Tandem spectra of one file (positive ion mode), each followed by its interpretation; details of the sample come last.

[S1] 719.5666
124.999:1 184.073:59[C5H15NO4P+] 325.089:1 367.097:2 385.112:1 391.138:2 409.146:2 451.155:1 463.319:1 465.346:10[C23H50N2O5P+] 603.180:1 621.201:2 659.253:5 677.258:2 677.284:3 701.553:5[C39H78N2O6P+] 716.963:2 717.223:2 719.568:100[precursor]
Result: C39H80N2O7P+; most likely C39H79N2O7P as [M+H]+. No structure assigned. (p = 0.88). Retention 4.8 min.

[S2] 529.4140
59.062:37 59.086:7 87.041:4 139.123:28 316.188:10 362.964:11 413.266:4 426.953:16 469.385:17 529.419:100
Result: Small ions: 139.123 C8H15N2+, 59.086 C4H11+. Retention 5.0 min.

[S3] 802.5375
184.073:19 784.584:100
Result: Best ion formula, uncertain: C46H77NO8P+. Much of the strong signal is not assigned to this ion. Retention 5.0 min.

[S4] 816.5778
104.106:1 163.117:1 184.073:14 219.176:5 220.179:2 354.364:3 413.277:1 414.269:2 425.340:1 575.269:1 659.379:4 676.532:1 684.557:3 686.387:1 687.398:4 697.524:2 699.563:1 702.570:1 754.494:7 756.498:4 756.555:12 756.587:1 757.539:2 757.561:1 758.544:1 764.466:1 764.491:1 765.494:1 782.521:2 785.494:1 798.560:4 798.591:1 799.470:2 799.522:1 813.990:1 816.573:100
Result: Precursor loses C2H4O2 to 756.555. Small ions: 104.106 C5H14NO+. Retention 5.0 min.

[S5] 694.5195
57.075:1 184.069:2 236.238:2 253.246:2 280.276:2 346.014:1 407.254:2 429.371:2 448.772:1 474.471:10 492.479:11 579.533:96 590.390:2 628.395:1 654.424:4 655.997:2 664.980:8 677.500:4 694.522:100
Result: Likely inorganic or metal-containing ion. A better scan would help confirm this. (p = 0.60). Retention 5.1 min.

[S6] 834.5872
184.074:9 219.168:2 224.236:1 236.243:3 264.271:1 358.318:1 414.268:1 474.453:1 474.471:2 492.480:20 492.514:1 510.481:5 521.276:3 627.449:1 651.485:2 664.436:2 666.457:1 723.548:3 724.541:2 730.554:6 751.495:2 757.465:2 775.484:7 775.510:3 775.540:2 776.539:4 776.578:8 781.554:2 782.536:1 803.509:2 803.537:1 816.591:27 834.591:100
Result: Precursor loses C3H9N to 775.510, C12H20O10 to 510.481. Retention 5.3 min.

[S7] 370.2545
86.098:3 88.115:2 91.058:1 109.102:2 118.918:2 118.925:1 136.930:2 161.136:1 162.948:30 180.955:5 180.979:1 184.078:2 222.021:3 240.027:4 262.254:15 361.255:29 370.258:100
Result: Small ions: 109.102 C8H13+, 86.098 C5H12N+. Retention 5.3 min.

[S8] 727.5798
125.000:1 146.977:1 184.072:35[C5H15NO4P+] 388.353:3 522.459:1 543.447:1 544.443:2 668.436:4 709.584:1 725.148:1 725.202:1 727.574:100[precursor]
Result: C41H80N2O6P+; most likely C41H79N2O6P as [M+H]+. No structure assigned. (p = 0.80). Retention 5.4 min.

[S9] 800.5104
184.076:1[C12H10NO+] 392.291:1 595.475:1 617.452:13 741.445:14[C41H67NaO8P+] 797.927:1 800.521:100[precursor]
Result: Tentatively the lipid PC 36:6 (C44H76NO8P, [M+Na]+). (p = 0.60). Retention 5.4 min.

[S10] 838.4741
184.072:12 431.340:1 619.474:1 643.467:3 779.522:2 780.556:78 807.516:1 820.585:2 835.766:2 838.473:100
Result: Best ion formula, uncertain: C48H69KN3O7+. Another ion of the same compound would help confirm this. Retention 5.4 min.

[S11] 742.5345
184.073:25[C5H15NO4P+] 352.342:2 352.363:1 548.481:1 558.483:1 559.489:4 569.471:1 570.432:1 570.454:1 683.479:9 694.461:1 730.540:9 731.545:10 732.547:5 742.534:100[precursor]
Result: Best ion formula, uncertain: C41H77NO8P+. (p = 0.70). Retention 5.5 min.

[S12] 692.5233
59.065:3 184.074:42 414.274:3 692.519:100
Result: Probably PC 29:0, C37H74NO8P, as [M+H]+. (p = 0.82). Retention 5.6 min.

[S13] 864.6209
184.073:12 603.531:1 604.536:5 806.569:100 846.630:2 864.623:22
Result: Best ion formula, uncertain: C46H88NO13+. What was isolated is the M+2 isotope of that ion. (p = 0.64). Retention 6.0 min.

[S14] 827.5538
184.072:9[C5H15NO4P+] 185.075:1 478.329:4[C24H49NO6P+] 479.330:3 480.339:1 550.327:6[C30H49NO6P+] 551.336:2 552.336:2 599.498:1 623.492:2 624.497:2 627.552:2 644.528:2[C40H70NO5+] 645.479:1 678.460:1 697.921:1 698.923:1 699.432:1 708.471:1 768.488:2 768.528:6 769.476:3[C40H70N2O10P+] 769.587:1 770.524:1 786.437:1 788.536:1 806.547:4 806.878:1 807.541:2 824.918:1 825.540:1 826.044:2 827.561:100[precursor]
Result: Probably PC 36:6;O2, C44H76NO10P, as [M+NH4]+. (p = 0.76). Retention 6.0 min.

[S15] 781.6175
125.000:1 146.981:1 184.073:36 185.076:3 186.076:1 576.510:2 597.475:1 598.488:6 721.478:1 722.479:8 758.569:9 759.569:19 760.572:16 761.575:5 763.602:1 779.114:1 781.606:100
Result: Tentatively the lipid SM 40:4;O2 (C45H85N2O6P, [M+H]+). Retention 6.3 min.

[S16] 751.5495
184.074:5 253.251:1 327.292:3 579.534:100[C37H71O4+] 601.516:2 610.527:6 742.568:2 751.545:11[precursor]
Result: Best ion formula, uncertain: C40H80O10P+. Retention 6.5 min.

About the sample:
Run type: pooled QC
Method: positive mode
Study: Metabolomics Workbench ST000699 - GNPS - Human vitreous amino acid & lipid analysis
Keywords: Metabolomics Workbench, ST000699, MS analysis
